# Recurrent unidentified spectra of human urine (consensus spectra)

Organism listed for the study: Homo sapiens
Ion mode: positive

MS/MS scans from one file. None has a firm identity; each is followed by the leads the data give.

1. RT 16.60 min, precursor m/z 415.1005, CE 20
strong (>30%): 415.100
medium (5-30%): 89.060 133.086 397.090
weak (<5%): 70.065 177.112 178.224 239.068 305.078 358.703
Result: Losses from the precursor: H2O to 397.090, C6H8O6 to 239.068. Small ions: 133.086 C6H13O3+, 89.060 C4H9O2+, 70.065 C4H8N+. Commonly read as 133.086 (polyethylene glycol unit), 89.060 (polyethylene glycol unit), though other structures fit. No formula scored well. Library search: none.

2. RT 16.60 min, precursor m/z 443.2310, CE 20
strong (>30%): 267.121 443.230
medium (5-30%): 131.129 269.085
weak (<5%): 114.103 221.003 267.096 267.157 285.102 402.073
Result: Small ions: 131.129 C5H15N4+, 114.103 C5H12N3+. No formula scored well. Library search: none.

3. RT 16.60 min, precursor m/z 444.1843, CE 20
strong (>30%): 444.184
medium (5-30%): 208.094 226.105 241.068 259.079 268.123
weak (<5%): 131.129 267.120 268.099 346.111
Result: Best ion formula, uncertain: C18H31NNaO10+.
Annotated peaks: 208.094 C9H15NNaO3+; 226.105 C9H17NNaO4+; 241.068 C9H14NaO6+; 259.079 C9H16NaO7+ (C9H15NO3 lost); 267.120 C12H20NaO5+ (C6H11NO5 lost); 346.111 C12H21NNaO9+ (C6H10O lost); 444.184 C18H31NNaO10+ precursor

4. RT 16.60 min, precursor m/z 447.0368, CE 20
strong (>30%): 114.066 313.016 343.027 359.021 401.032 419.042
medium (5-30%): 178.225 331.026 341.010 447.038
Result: Losses from the precursor: CO to 419.042, CH2O2 to 401.032. Small ions: 114.066 C4H8N3O+. No formula scored well. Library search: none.

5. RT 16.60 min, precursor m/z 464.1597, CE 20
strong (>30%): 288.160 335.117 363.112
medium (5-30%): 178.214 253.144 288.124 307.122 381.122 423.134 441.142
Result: Losses from the precursor: C5H7NO3 to 335.117. Candidate ion formulas, none certain: C19H30NO10S+, score 0.36. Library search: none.

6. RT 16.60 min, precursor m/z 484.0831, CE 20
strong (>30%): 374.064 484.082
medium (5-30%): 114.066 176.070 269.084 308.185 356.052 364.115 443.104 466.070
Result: Tentatively O=C(O)C1OC(OC(=O)C(c2ccccc2Cl)N2CCc3sccc3C2)C(O)C(O)C1O or a related isomer (C21H22ClNO8S, [M+H]+). Likely class: Organooxygen compounds. This scan alone may not settle the call.
Annotated peaks: 176.070 C10H10NO2+; 269.084 C13H17O4S+; 374.064 C15H17ClNO8+ (C6H6S lost); 484.082 C21H23ClNO8S+ precursor
Possible structures for C21H22ClNO8S [M+H]+ (probability): O=C(O)C1OC(OC(=O)C(c2ccccc2Cl)N2CCc3sccc3C2)C(O)C(O)C1O, p=0.52; not listed, p=0.48

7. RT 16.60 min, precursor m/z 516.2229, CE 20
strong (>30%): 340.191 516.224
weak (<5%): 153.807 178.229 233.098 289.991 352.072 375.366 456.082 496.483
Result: Best ion formula, uncertain: C27H34NO9+. This scan alone may not settle the call.
Annotated peaks: 340.191 C21H26NO3+ (C6H8O6 lost); 516.224 C27H34NO9+ precursor

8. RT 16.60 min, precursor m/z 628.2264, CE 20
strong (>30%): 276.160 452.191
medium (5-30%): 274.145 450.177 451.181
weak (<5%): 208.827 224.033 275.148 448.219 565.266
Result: The ion is C28H38NO15+. This scan alone may not settle the call.
Annotated peaks: 274.145 C16H20NO3+; 276.160 C16H22NO3+; 450.177 C22H28NO9+ (C6H10O6 lost); 451.181 C19H31O12+ (C9H7NO3 lost); 452.191 C22H30NO9+ (C6H8O6 lost)

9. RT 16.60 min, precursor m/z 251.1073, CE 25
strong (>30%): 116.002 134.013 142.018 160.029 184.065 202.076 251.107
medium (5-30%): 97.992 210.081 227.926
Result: Likely calcium adduct ion: CaC11H19N2O2+.

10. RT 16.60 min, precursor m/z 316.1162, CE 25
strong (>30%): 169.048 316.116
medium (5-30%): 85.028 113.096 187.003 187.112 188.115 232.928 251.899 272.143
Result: Small ions: 113.096 C7H13O+, 85.028 C4H5O2+. No formula scored well. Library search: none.

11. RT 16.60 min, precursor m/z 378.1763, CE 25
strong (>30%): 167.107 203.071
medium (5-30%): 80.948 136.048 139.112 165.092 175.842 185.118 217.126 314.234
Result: Best ion formula, uncertain: C16H28NO9+.
Annotated peaks: 139.112 C9H15O+; 165.092 C10H13O2+; 167.107 C10H15O2+; 185.118 C10H17O3+ (C6H11NO6 lost); 203.071 C12H11O3+ (C4H17NO6 lost)

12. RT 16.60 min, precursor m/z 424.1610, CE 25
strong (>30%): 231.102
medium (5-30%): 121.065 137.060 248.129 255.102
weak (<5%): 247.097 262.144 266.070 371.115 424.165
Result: Tentatively O=C(O)C1OC(Oc2cc(O)cc(CCc3cccc(O)c3)c2)C(O)C(O)C1O or a related isomer (C20H22O9, [M+NH4]+). Likely class: Stilbenes.
Annotated peaks: 121.065 C8H9O+; 137.060 C8H9O2+; 231.102 C14H15O3+ (C6H11NO6 lost); 248.129 C14H18NO3+ (C6H8O6 lost); 255.102 C16H15O3+ (C4H11NO6 lost); 424.165 C20H26NO9+ precursor
Possible structures for C20H22O9 [M+NH4]+ (probability): O=C(O)C1OC(Oc2cccc(CCc3cc(O)cc(O)c3)c2)C(O)C(O)C1O, p=0.28; O=C(O)C1OC(Oc2cc(O)cc(CCc3cccc(O)c3)c2)C(O)C(O)C1O, p=0.19; O=C(O)C1OC(Oc2cc(O)cc(CCc3ccccc3O)c2)C(O)C(O)C1O, p=0.11; dihydroresveratrol-3-O-glucuronide, O=C(O)C1OC(Oc2cc(O)cc(CCc3ccc(O)cc3)c2)C(O)C(O)C1O, p=0.07; not listed, p=0.35

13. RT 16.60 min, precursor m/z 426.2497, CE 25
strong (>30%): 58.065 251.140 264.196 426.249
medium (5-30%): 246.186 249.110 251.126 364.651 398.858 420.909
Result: Losses from the precursor: C6H10O5 to 264.196. Small ions: 58.065 C3H8N+. No formula scored well. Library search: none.

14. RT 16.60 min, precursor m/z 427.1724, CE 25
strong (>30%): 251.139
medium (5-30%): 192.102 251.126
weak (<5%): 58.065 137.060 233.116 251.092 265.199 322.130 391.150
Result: Best ion formula, uncertain: C19H27N2O9+. Another ion of the same compound would help confirm this.
Annotated peaks: 137.060 C8H9O2+; 192.102 C11H14NO2+; 251.139 C13H19N2O3+ (C6H8O6 lost)

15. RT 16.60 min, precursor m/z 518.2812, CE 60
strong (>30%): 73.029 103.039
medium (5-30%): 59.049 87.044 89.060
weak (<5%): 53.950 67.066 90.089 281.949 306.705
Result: Likely formula C21H40O13 ([M+NH4]+, ion C21H44NO13+). This scan alone may not settle the call.
Annotated peaks: 59.049 C3H7O+; 73.029 C3H5O2+; 87.044 C4H7O2+; 89.060 C4H9O2+; 103.039 C4H7O3+
Possible structures for C21H40O13 [M+NH4]+ (probability): O=COCCOCCOCCOCCOCCOCCOCCOCCOCCOCC(=O)O (in silico), p=0.09; COC(=O)COCCOCCOCCOCCOCCOCCOCCOCCOCC(=O)O, p=0.04; not listed, p=0.87
